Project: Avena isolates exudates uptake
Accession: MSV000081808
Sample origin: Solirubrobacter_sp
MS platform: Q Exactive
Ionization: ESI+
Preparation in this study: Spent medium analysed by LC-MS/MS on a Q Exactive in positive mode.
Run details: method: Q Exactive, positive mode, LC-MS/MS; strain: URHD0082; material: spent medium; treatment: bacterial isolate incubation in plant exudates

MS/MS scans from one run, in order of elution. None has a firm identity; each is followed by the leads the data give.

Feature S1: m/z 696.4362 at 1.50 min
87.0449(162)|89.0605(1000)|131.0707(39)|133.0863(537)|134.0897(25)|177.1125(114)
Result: Fragments with one fitting formula: 89.0605 C4H9O2+, 87.0449 C4H7O2+. No formula scored well. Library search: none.

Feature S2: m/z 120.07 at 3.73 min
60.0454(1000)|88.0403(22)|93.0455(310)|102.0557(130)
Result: No formula scored well. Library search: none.

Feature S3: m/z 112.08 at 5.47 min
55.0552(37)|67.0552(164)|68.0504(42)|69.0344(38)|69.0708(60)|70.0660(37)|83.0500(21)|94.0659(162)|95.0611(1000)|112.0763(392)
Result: No formula scored well. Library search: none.

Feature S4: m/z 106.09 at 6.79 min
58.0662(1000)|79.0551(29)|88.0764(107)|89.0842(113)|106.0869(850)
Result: No formula scored well. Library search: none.

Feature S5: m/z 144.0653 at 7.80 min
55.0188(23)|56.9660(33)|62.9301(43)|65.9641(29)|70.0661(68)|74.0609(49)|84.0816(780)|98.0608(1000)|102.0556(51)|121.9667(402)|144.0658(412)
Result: Fragments with one fitting formula: 102.0556 C4H8NO2+, 98.0608 C5H8NO+, 84.0816 C5H10N+, 70.0661 C4H8N+. No formula scored well. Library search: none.

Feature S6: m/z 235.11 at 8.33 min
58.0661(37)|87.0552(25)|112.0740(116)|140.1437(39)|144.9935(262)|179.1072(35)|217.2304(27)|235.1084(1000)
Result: Fragments with one fitting formula: 140.1437 C9H18N+, 87.0552 C3H7N2O+, 58.0661 C3H8N+. No formula scored well. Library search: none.

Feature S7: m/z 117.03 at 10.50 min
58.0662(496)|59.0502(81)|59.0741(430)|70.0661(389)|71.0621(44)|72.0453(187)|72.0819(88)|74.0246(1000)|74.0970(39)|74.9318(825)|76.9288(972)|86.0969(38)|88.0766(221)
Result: Fragments with one fitting formula: 74.0246 C2H4NO2+. No formula scored well. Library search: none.

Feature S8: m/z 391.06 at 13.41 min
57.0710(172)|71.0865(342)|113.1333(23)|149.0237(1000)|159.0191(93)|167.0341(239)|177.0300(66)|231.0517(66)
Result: Fragments with one fitting formula: 71.0865 C5H11+, 57.0710 C4H9+. No formula scored well. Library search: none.

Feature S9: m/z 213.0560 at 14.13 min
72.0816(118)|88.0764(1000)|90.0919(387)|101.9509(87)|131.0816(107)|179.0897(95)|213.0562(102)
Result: Fragments with one fitting formula: 131.0816 C5H11N2O2+, 90.0919 C4H12NO+, 88.0764 C4H10NO+, 72.0816 C4H10N+. No formula scored well. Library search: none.

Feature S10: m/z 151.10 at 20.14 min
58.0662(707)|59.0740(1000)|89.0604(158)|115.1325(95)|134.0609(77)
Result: Fragments with one fitting formula: 58.0662 C3H8N+. No formula scored well. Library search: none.

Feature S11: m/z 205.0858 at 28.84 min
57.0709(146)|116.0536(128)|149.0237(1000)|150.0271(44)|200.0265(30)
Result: Fragments with one fitting formula: 57.0709 C4H9+. No formula scored well. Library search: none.

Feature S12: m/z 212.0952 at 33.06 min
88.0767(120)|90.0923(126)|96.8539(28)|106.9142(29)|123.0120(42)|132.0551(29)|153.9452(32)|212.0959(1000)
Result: Fragments with one fitting formula: 90.0923 C4H12NO+, 88.0767 C4H10NO+. No formula scored well. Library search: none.
